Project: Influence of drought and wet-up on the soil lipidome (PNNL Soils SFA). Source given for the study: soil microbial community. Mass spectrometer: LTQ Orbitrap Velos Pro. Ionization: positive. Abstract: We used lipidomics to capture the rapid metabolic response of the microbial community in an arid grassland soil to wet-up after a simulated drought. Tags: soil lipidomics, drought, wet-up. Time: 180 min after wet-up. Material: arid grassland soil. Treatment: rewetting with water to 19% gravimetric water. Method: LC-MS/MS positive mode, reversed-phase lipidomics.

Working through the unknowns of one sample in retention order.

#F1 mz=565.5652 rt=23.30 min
very strong (above 70% of base peak) at m/z 282.279 [C18H36NO+], 310.310 [C20H40NO+].
strong (30-70%) at m/z 299.305 [C18H39N2O+], 327.336 [C20H43N2O+].
medium (10-30%) at m/z 281.295 [C18H37N2+], 309.326 [C20H41N2+].
weak (below 10%) at m/z 565.571 [precursor].
Assignment: Likely N-[2-(hexadecanoylamino)ethyl]octadecanamide, CCCCCCCCCCCCCCCCCC(=O)NCCNC(=O)CCCCCCCCCCCCCCC or a close isomer (C36H72N2O2, [M+H]+). Class: Fatty Acyls. Estimated probability 0.73.
Structure candidates for C36H72N2O2 [M+H]+, most likely first: N-[2-(hexadecanoylamino)ethyl]octadecanamide, CCCCCCCCCCCCCCCCCC(=O)NCCNC(=O)CCCCCCCCCCCCCCC 73%; something else 27%

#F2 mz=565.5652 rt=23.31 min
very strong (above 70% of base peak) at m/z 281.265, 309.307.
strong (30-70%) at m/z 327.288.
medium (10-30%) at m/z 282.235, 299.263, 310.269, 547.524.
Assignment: Composition C36H73N2O2+; not identified further. This scan alone may not settle the call. Some main peaks are unassigned, so the spectrum may be mixed.

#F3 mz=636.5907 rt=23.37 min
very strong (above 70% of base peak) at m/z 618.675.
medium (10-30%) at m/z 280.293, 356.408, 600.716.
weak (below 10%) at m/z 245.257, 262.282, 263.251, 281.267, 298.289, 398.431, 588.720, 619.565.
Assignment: Composition C40H78NO4+; not identified further. This scan alone may not settle the call. Some main peaks are unassigned, so the spectrum may be mixed.

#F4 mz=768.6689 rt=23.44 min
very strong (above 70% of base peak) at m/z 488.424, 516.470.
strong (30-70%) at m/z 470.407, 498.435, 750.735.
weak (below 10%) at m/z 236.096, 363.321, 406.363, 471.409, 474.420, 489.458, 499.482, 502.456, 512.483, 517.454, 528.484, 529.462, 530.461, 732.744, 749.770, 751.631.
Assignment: Composition C46H90NO7+; not identified further. This scan alone may not settle the call.

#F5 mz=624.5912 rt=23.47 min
very strong (above 70% of base peak) at m/z 606.586.
strong (30-70%) at m/z 264.268 [C18H34N+], 282.278 [C18H36NO+], 300.289 [C18H38NO2+].
medium (10-30%) at m/z 250.253 [C17H32N+], 265.252 [C18H33O+], 268.263 [C17H34NO+], 286.273 [C17H36NO2+], 296.330 [C20H42N+], 312.326 [C20H42NO+], 352.387, 588.576, 605.642.
weak (below 10%) at m/z 97.101 [C7H13+], 121.101 [C9H13+], 135.116 [C10H15+], 251.237 [C17H31O+], 252.268 [C17H34N+], 272.258 [C16H34NO2+], 310.310 [C20H40NO+], 311.313, 334.346 [C23H44N+], 342.337 [C21H44NO2+], 353.396, 366.372 [C24H48NO+], 368.388 [C24H50NO+].
Assignment: Composition C39H78NO4+; not identified further. Estimated probability 1.00.

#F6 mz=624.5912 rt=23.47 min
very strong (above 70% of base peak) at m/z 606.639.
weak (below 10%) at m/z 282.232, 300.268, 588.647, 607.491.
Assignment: Composition C39H78NO4+; not identified further. This scan alone may not settle the call.

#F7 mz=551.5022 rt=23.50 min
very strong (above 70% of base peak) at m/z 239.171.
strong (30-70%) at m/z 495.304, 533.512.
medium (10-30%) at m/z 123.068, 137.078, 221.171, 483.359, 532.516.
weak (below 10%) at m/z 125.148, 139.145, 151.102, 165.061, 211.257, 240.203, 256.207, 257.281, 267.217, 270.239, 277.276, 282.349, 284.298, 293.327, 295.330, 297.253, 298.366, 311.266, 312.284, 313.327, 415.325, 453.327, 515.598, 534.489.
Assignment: Composition C35H67O4+; not identified further. This scan alone may not settle the call.

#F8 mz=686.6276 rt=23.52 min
very strong (above 70% of base peak) at m/z 282.278 [C18H36NO+].
strong (30-70%) at m/z 264.268 [C18H34N+], 300.289 [C18H38NO2+], 650.607 [C41H80NO4+], 668.617 [C41H82NO5+].
medium (10-30%) at m/z 252.268 [C17H34N+], 265.252 [C18H33O+], 632.596 [C41H78NO3+].
weak (below 10%) at m/z 95.085 [C7H11+], 97.101, 109.101 [C8H13+], 111.116, 121.101, 123.117, 135.117, 247.241, 268.263, 270.278, 308.258, 318.299 [C18H40NO3+], 326.268, 333.314, 340.284 [C20H38NO3+], 350.341 [C23H44NO+], 351.325 [C23H43O2+], 368.352, 386.364, 410.362, 602.586, 614.586 [C41H76NO2+], 620.596.
Assignment: Tentatively the lipid Cer 41:0;O5 (C41H83NO6, [M+H]+). Estimated probability 0.78.

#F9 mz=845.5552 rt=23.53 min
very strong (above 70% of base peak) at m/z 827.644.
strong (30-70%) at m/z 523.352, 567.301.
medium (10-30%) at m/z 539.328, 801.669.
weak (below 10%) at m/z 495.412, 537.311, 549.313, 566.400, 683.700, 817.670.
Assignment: Tentative composition C53H73N4O5+. This scan alone may not settle the call.

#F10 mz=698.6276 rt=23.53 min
very strong (above 70% of base peak) at m/z 680.617 [C42H82NO5+].
strong (30-70%) at m/z 262.252 [C18H32N+], 280.263 [C18H34NO+], 662.607 [C42H80NO4+].
medium (10-30%) at m/z 95.085 [C7H11+], 245.226 [C18H29+], 263.237 [C18H31O+], 278.248 [C18H32NO+], 296.258 [C18H34NO2+], 298.274 [C18H36NO2+], 644.596 [C42H78NO3+], 681.622, 698.634 [precursor].
weak (below 10%) at m/z 97.101 [C7H13+], 107.085, 109.101 [C8H13+], 111.116, 119.085 [C9H11+], 121.101 [C9H13+], 123.117 [C9H15+], 133.101 [C10H13+], 135.117 [C10H15+], 137.132, 147.117, 250.253 [C17H32N+], 261.221 [C18H29O+], 279.231, 314.268 [C18H36NO3+], 316.284 [C18H38NO3+], 338.268 [C20H36NO3+], 364.357 [C24H46NO+], 365.340, 384.383 [C24H50NO2+], 400.378, 626.586 [C42H76NO2+], 663.610.
Assignment: Ion C42H84NO6+, likely [M+H]+ of C42H83NO6; structure open. Class: Sphingolipids. Estimated probability 0.99.

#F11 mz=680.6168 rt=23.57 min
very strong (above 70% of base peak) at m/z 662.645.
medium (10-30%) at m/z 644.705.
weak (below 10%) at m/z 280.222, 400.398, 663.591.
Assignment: Composition C42H82NO5+; not identified further. This scan alone may not settle the call. Some main peaks are unassigned, so the spectrum may be mixed.

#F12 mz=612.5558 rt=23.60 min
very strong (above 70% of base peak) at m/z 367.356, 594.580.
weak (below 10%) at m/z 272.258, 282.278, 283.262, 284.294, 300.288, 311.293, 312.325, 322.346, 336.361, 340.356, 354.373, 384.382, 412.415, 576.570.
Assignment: Likely inorganic or metal-containing ion. This scan alone may not settle the call. Estimated probability 0.78.

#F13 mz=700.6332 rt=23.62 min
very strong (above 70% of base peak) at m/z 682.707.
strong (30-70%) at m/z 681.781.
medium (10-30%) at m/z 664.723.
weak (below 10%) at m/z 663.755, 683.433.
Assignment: Composition C42H84NO6+; not identified further. What was isolated is the M+2 isotope of that ion.

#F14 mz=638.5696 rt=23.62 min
very strong (above 70% of base peak) at m/z 620.594, 638.571 [precursor].
strong (30-70%) at m/z 267.267 [C18H35O+], 283.263 [C18H35O2+], 311.294 [C20H39O2+], 323.330 [C22H43O+].
medium (10-30%) at m/z 262.252 [C18H32N+], 263.255, 280.264 [C18H34NO+], 298.273 [C18H36NO2+], 602.590.
weak (below 10%) at m/z 95.085 [C7H11+], 97.101 [C7H13+], 109.101 [C8H13+], 120.160, 121.101 [C9H13+], 123.116 [C9H15+], 135.116, 264.269, 268.260, 281.268, 282.281, 296.297, 296.330 [C20H42N+], 299.277, 300.290 [C18H38NO2+], 306.316, 316.285 [C18H38NO3+], 324.327, 338.340, 352.361, 352.396, 356.360, 357.355, 366.375, 578.619.
Assignment: Tentative composition C39H76NO5+. Estimated probability 0.80.

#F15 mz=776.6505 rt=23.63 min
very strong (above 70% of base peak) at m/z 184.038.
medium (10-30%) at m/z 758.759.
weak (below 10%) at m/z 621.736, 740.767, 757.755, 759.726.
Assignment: Tentative composition C44H91NO7P+.

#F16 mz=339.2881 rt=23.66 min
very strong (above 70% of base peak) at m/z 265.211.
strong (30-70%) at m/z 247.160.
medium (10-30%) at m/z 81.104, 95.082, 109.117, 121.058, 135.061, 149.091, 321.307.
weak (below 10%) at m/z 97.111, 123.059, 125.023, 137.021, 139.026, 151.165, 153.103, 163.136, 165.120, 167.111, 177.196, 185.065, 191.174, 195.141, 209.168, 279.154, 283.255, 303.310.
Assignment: Composition C21H39O3+; not identified further. This scan alone may not settle the call. Some main peaks are unassigned, so the spectrum may be mixed.
